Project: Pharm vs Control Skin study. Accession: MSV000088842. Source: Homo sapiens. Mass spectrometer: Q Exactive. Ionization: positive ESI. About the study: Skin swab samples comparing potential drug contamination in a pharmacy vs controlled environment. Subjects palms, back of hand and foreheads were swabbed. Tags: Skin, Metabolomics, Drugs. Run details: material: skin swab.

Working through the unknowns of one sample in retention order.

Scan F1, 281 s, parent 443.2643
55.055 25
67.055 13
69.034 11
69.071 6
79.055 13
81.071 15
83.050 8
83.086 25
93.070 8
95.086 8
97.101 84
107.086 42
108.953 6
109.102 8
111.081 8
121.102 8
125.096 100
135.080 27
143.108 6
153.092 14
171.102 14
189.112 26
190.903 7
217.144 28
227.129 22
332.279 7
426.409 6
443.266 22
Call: Best ion formula, uncertain: C23H39O8+.
Fragment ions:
55.055 C4H7+
67.055 C5H7+
69.034 C4H5O+
69.071 C5H9+
79.055 C6H7+
81.071 C6H9+
83.050 C5H7O+
83.086 C6H11+
93.070 C7H9+
95.086 C7H11+
97.101 C7H13+
107.086 C8H11+
109.102 C8H13+
111.081 C7H11O+
121.102 C9H13+
125.096 C8H13O+
135.080 C9H11O+
143.108 C8H15O2+
153.092 C9H13O2+
171.102 C9H15O3+
189.112 C9H17O4+
217.144 C11H21O4+
443.266 C23H39O8+ (precursor)

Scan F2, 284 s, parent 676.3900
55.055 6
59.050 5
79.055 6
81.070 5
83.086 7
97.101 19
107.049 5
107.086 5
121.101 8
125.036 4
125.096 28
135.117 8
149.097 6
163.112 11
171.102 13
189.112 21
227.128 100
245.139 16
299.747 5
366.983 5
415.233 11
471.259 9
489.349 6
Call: Likely formula C33H54O13 ([M+NH4]+, ion C33H58NO13+). This scan alone may not settle the call.
Fragment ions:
55.055 C4H7+
59.050 C3H7O+
79.055 C6H7+
81.070 C6H9+
83.086 C6H11+
97.101 C7H13+
107.049 C7H7O+
107.086 C8H11+
121.101 C9H13+
125.096 C8H13O+
135.117 C10H15+
149.097 C10H13O+
163.112 C11H15O+
171.102 C9H15O3+
189.112 C9H17O4+
227.128 C12H19O4+
245.139 C12H21O5+
415.233 C21H35O8+
471.259 C24H39O9+

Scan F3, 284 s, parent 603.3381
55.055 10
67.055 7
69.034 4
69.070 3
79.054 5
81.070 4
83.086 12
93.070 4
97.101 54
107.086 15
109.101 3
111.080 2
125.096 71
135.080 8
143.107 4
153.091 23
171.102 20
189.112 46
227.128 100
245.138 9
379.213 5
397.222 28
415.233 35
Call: Best ion formula, uncertain: C30H51O12+.
Fragment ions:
55.055 C4H7+
67.055 C5H7+
69.034 C4H5O+
79.054 C6H7+
81.070 C6H9+
83.086 C6H11+
93.070 C7H9+
97.101 C7H13+
107.086 C8H11+
125.096 C8H13O+
135.080 C9H11O+
153.091 C9H13O2+
171.102 C9H15O3+
189.112 C9H17O4+
227.128 C12H19O4+
245.138 C12H21O5+
379.213 C21H31O6+
397.222 C21H33O7+
415.233 C21H35O8+

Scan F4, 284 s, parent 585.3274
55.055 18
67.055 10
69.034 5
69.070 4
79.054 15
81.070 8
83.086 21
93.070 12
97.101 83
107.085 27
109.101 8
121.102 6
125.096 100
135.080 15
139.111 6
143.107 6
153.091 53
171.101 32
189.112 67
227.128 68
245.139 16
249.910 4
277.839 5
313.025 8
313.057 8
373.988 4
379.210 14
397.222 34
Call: Best ion formula, uncertain: C30H49O11+.
Fragment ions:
55.055 C4H7+
67.055 C5H7+
69.034 C4H5O+
69.070 C5H9+
79.054 C6H7+
81.070 C6H9+
83.086 C6H11+
93.070 C7H9+
97.101 C7H13+
107.085 C8H11+
109.101 C8H13+
121.102 C9H13+
125.096 C8H13O+
135.080 C9H11O+
139.111 C9H15O+
143.107 C8H15O2+
153.091 C9H13O2+
171.101 C9H15O3+
189.112 C9H17O4+
227.128 C12H19O4+
245.139 C12H21O5+
397.222 C21H33O7+

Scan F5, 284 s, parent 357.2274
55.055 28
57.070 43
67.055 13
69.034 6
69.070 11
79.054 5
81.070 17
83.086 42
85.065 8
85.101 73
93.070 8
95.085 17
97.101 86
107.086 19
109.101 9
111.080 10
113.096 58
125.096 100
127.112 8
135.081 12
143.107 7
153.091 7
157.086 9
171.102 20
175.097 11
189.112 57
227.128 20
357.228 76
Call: Best ion formula, uncertain: C19H33O6+. This spectrum alone may not be enough to confirm it.
Fragment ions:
55.055 C4H7+
57.070 C4H9+
67.055 C5H7+
69.034 C4H5O+
69.070 C5H9+
79.054 C6H7+
81.070 C6H9+
83.086 C6H11+
85.065 C5H9O+
85.101 C6H13+
93.070 C7H9+
95.085 C7H11+
97.101 C7H13+
107.086 C8H11+
109.101 C8H13+
111.080 C7H11O+
113.096 C7H13O+
125.096 C8H13O+
127.112 C8H15O+
135.081 C9H11O+
143.107 C8H15O2+
153.091 C9H13O2+
157.086 C8H13O3+
171.102 C9H15O3+
175.097 C8H15O4+
189.112 C9H17O4+
227.128 C12H19O4+
357.228 C19H33O6+ (precursor)

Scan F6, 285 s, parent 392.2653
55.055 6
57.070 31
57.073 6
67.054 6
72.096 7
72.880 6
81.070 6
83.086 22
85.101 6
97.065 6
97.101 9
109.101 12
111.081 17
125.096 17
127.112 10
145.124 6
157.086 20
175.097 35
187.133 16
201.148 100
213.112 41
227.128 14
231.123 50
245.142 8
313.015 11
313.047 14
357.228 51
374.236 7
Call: Best ion formula, uncertain: C19H38NO7+.
Fragment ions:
55.055 C4H7+
57.070 C4H9+
67.054 C5H7+
81.070 C6H9+
83.086 C6H11+
85.101 C6H13+
97.065 C6H9O+
97.101 C7H13+
109.101 C8H13+
111.081 C7H11O+
125.096 C8H13O+
127.112 C8H15O+
157.086 C8H13O3+
175.097 C8H15O4+
187.133 C10H19O3+
201.148 C11H21O3+
213.112 C11H17O4+
231.123 C11H19O5+
357.228 C19H33O6+ (loss of H2O + NH3)

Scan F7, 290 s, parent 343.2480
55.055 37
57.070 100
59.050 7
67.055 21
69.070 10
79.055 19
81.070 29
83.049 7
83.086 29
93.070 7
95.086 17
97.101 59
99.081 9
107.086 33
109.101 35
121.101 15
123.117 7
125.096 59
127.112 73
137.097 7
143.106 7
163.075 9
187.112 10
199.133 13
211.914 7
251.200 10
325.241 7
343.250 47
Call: Best ion formula, uncertain: C19H35O5+.
Fragment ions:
55.055 C4H7+
57.070 C4H9+
59.050 C3H7O+
67.055 C5H7+
69.070 C5H9+
79.055 C6H7+
81.070 C6H9+
83.049 C5H7O+
83.086 C6H11+
93.070 C7H9+
95.086 C7H11+
97.101 C7H13+
99.081 C6H11O+
107.086 C8H11+
109.101 C8H13+
121.101 C9H13+
123.117 C9H15+
125.096 C8H13O+
127.112 C8H15O+
137.097 C9H13O+
143.106 C8H15O2+
163.075 C10H11O2+
187.112 C13H15O+
199.133 C11H19O3+
251.200 C16H27O2+ (loss of C3H8O3)
343.250 C19H35O5+ (precursor)

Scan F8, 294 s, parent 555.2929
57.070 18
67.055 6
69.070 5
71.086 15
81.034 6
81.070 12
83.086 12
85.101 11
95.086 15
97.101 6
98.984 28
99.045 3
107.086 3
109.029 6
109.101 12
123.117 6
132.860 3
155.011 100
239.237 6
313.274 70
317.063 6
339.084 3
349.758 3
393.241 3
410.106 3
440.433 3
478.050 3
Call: Probably LPI 16:0, C25H49O12P, as [M+H-H2O]+.
Fragment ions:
57.070 C4H9+
67.055 C5H7+
69.070 C5H9+
71.086 C5H11+
81.034 C5H5O+
81.070 C6H9+
83.086 C6H11+
85.101 C6H13+
95.086 C7H11+
97.101 C7H13+
98.984 H4O4P+
109.029 C6H5O2+
109.101 C8H13+
123.117 C9H15+
155.011 C3H8O5P+
239.237 C16H31O+
313.274 C19H37O3+

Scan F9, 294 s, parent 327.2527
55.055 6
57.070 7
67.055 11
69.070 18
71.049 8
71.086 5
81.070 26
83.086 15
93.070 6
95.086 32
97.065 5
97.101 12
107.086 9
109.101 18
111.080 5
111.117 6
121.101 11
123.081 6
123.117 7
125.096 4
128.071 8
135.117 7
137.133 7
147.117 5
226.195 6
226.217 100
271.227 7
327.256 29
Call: Best ion formula, uncertain: C19H35O4+. This scan alone may not settle the call.
Fragment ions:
55.055 C4H7+
57.070 C4H9+
67.055 C5H7+
69.070 C5H9+
71.049 C4H7O+
71.086 C5H11+
81.070 C6H9+
83.086 C6H11+
93.070 C7H9+
95.086 C7H11+
97.065 C6H9O+
97.101 C7H13+
107.086 C8H11+
109.101 C8H13+
111.080 C7H11O+
111.117 C8H15+
121.101 C9H13+
123.117 C9H15+
125.096 C8H13O+
135.117 C10H15+
137.133 C10H17+
147.117 C11H15+
271.227 C16H31O3+ (loss of C3H4O)
327.256 C19H35O4+ (precursor)

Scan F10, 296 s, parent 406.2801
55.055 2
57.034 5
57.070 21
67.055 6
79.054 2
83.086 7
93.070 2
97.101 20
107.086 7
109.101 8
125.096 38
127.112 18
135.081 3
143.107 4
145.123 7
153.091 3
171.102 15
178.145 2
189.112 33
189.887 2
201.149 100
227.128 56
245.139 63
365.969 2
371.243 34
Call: Best ion formula, uncertain: C20H40NO7+.
Fragment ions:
57.034 C3H5O+
57.070 C4H9+
67.055 C5H7+
83.086 C6H11+
97.101 C7H13+
107.086 C8H11+
109.101 C8H13+
125.096 C8H13O+
127.112 C8H15O+
145.123 C8H17O2+
171.102 C9H15O3+
189.112 C9H17O4+
201.149 C11H21O3+
245.139 C12H21O5+
371.243 C20H35O6+ (loss of H2O + NH3)

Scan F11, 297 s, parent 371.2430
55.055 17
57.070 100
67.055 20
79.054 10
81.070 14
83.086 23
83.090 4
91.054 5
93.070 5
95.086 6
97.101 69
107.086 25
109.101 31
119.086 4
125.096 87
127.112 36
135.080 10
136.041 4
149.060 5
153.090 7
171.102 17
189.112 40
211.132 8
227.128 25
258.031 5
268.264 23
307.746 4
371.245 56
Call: Best ion formula, uncertain: C20H35O6+.
Fragment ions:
55.055 C4H7+
57.070 C4H9+
67.055 C5H7+
79.054 C6H7+
81.070 C6H9+
83.086 C6H11+
91.054 C7H7+
93.070 C7H9+
95.086 C7H11+
97.101 C7H13+
107.086 C8H11+
109.101 C8H13+
125.096 C8H13O+
127.112 C8H15O+
135.080 C9H11O+
149.060 C9H9O2+
153.090 C9H13O2+
171.102 C9H15O3+
189.112 C9H17O4+
227.128 C12H19O4+
371.245 C20H35O6+ (precursor)

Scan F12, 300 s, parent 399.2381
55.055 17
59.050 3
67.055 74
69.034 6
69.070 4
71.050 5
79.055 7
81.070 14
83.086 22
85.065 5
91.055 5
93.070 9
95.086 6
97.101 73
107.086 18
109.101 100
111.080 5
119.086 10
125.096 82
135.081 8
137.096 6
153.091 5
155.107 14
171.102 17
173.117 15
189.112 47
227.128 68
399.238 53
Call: Likely formula C21H34O7 ([M+H]+, ion C21H35O7+).
Fragment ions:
55.055 C4H7+
67.055 C5H7+
69.034 C4H5O+
71.050 C4H7O+
79.055 C6H7+
81.070 C6H9+
83.086 C6H11+
85.065 C5H9O+
91.055 C7H7+
93.070 C7H9+
95.086 C7H11+
97.101 C7H13+
107.086 C8H11+
109.101 C8H13+
111.080 C7H11O+
119.086 C9H11+
125.096 C8H13O+
135.081 C9H11O+
137.096 C9H13O+
153.091 C9H13O2+
155.107 C9H15O2+
171.102 C9H15O3+
173.117 C9H17O3+
189.112 C9H17O4+
227.128 C12H19O4+
399.238 C21H35O7+ (precursor)

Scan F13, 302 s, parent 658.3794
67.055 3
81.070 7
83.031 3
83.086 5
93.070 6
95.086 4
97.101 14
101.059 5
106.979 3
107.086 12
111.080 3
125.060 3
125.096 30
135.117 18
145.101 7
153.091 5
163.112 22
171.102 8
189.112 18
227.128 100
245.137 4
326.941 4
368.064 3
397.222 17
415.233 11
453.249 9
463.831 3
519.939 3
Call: Likely formula C33H52O12 ([M+NH4]+, ion C33H56NO12+). This scan alone may not settle the call.
Fragment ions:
81.070 C6H9+
83.086 C6H11+
93.070 C7H9+
97.101 C7H13+
101.059 C5H9O2+
107.086 C8H11+
125.096 C8H13O+
135.117 C10H15+
145.101 C11H13+
153.091 C9H13O2+
163.112 C11H15O+
171.102 C9H15O3+
189.112 C9H17O4+
227.128 C12H19O4+
397.222 C21H33O7+
415.233 C21H35O8+
453.249 C24H37O8+

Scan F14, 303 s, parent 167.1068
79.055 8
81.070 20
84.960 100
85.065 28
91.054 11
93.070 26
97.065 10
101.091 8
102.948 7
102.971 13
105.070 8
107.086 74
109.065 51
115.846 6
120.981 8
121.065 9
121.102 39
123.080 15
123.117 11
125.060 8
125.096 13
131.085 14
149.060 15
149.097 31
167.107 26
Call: Composition C10H15O2+; not identified further.
Fragment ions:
79.055 C6H7+ (loss of C4H8O2)
81.070 C6H9+ (loss of C4H6O2)
85.065 C5H9O+ (loss of C5H6O)
91.054 C7H7+ (loss of C3H8O2)
93.070 C7H9+ (loss of C3H6O2)
97.065 C6H9O+ (loss of C4H6O)
105.070 C8H9+ (loss of C2H6O2)
107.086 C8H11+ (loss of C2H4O2)
109.065 C7H9O+ (loss of C3H6O)
121.065 C8H9O+ (loss of C2H6O)
121.102 C9H13+ (loss of CH2O2)
123.117 C9H15+ (loss of CO2)
125.060 C7H9O2+ (loss of C3H6)
125.096 C8H13O+ (loss of C2H2O)
131.085 C10H11+ (loss of 2 H2O)
149.097 C10H13O+ (loss of H2O)
167.107 C10H15O2+ (precursor)

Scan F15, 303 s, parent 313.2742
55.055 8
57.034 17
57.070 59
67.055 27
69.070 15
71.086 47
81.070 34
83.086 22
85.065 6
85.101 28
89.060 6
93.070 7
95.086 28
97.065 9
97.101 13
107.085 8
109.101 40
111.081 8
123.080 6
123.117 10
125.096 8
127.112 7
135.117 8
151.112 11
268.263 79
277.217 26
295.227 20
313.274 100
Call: Composition C19H37O3+; not identified further.
Fragment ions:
55.055 C4H7+
57.034 C3H5O+
57.070 C4H9+
67.055 C5H7+
69.070 C5H9+
71.086 C5H11+
81.070 C6H9+
83.086 C6H11+
85.065 C5H9O+
85.101 C6H13+
93.070 C7H9+
95.086 C7H11+
97.065 C6H9O+
97.101 C7H13+
107.085 C8H11+
109.101 C8H13+
111.081 C7H11O+
123.117 C9H15+
125.096 C8H13O+
127.112 C8H15O+
135.117 C10H15+
151.112 C10H15O+
313.274 C19H37O3+ (precursor)
